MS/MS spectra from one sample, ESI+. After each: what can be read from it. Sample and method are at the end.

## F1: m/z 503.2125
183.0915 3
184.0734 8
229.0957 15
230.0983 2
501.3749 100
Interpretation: Tentative composition C24H31N4O8+. A better scan would help confirm this. Some main peaks are unassigned, so the spectrum may be mixed. Eluted at 588 s.

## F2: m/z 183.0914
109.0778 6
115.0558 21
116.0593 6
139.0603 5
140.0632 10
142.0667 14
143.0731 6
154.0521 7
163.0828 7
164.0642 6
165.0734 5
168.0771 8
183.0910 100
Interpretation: The ion is C12H11N2+. Eluted at 619 s.

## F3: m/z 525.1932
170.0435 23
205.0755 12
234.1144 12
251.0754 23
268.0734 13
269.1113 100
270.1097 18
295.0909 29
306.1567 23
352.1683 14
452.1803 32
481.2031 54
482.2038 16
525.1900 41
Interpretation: Tentative composition C24H30N4NaO8+. Another ion of the same compound would help confirm this. (p = 0.62). Eluted at 581 s.
Peak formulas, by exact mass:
  m/z 170.0435 C7H8NO4+
  m/z 205.0755 C14H9N2+
  m/z 452.1803 C24H26N3O6+ loss of H4NNaO2
  m/z 481.2031 C23H30N4NaO6+ loss of CO2
  m/z 525.1900 precursor

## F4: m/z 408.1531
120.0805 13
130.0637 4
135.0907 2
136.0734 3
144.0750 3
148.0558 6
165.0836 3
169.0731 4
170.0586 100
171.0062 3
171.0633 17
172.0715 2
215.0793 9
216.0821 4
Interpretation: Ion C22H22N3O5+, likely [M+H]+ of C22H21N3O5; structure open. A better scan would help confirm this. (p = 0.75). Eluted at 490 s.
Peak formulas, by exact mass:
  m/z 120.0805 C8H10N+
  m/z 130.0637 C9H8N+
  m/z 169.0731 C11H9N2+
  m/z 170.0586 C11H8NO+
  m/z 215.0793 C12H11N2O2+

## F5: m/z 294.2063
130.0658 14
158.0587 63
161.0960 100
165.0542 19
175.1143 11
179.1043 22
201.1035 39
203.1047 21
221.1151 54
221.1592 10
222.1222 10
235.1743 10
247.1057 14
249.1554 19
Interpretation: Tentatively dopamine-C9:0, CCCCCCCCC(=O)NCCc1ccc(O)c(O)c1 or a related isomer (C17H27NO3, [M+H]+). (p = 0.56). Eluted at 505 s.
Peak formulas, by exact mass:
  m/z 158.0587 C10H8NO+
  m/z 161.0960 C11H13O+
  m/z 165.0542 C9H9O3+
  m/z 179.1043 C11H15O2+
  m/z 221.1151 C13H17O3+ loss of C4H11N
Chance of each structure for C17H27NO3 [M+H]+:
  dopamine-C9:0, CCCCCCCCC(=O)NCCc1ccc(O)c(O)c1 0.35
  other 0.65

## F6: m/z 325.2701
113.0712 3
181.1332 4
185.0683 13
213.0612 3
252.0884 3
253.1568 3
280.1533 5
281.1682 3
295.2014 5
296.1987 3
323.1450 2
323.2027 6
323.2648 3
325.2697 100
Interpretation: Small ions: 113.0712 C5H9N2O+. Eluted at 595 s.

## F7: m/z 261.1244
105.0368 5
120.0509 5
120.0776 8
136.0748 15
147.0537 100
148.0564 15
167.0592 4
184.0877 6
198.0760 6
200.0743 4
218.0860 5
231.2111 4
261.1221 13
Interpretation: Ion C14H17N2O3+, likely [M+H]+ of C14H16N2O3; structure open. A better scan would help confirm this. (p = 0.77). Eluted at 536 s.
Peak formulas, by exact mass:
  m/z 136.0748 C8H10NO+
  m/z 147.0537 C8H7N2O+
  m/z 167.0592 C11H7N2+ loss of C3H10O3
  m/z 261.1221 precursor

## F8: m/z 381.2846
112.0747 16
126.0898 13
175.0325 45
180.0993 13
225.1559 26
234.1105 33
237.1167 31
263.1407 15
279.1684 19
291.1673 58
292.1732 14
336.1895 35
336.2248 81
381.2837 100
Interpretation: Tentative composition C20H37N4O3+. A better scan would help confirm this. Eluted at 726 s.

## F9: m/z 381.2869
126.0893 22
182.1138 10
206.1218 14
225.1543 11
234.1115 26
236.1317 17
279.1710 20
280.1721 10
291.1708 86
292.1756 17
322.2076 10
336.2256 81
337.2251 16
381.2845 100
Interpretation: Ion C20H37N4O3+, likely [M+H]+ of C20H36N4O3; structure open. Eluted at 633 s.

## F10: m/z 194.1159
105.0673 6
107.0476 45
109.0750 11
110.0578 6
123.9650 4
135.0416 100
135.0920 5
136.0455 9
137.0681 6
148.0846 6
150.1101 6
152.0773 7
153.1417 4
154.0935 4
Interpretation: The ion is C11H16NO2+. A better scan would help confirm this. (p = 0.98). Eluted at 784 s.
Peak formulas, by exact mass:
  m/z 107.0476 C7H7O+ loss of C4H9NO
  m/z 110.0578 C6H8NO+ loss of C5H8O
  m/z 135.0416 C8H7O2+ loss of C3H9N
Chance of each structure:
  (4-carboxyphenyl)methyl-trimethylazanium, C[N+](C)(C)Cc1ccc(C(=O)O)cc1 as [M]+ 0.13
  2-phenyl-2-(trimethylazaniumyl)acetate, C[N+](C)(C)C(C(=O)[O-])c1ccccc1 as [M+H]+ 0.03
  C[N+](C)(C)CC(=O)c1ccc(O)cc1 as [M]+ (in silico) 0.03
  other 0.81

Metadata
Source: Staphylococcus aureus
Instrument: maXis
Preparation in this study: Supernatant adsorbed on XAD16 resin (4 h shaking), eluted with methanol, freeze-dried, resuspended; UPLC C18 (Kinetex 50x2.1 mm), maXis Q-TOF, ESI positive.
Strain: JE2
Material: culture supernatant XAD16 extract
Medium: BHI liquid medium
Setting: anaerobic culture
Treatment: monoculture
Method: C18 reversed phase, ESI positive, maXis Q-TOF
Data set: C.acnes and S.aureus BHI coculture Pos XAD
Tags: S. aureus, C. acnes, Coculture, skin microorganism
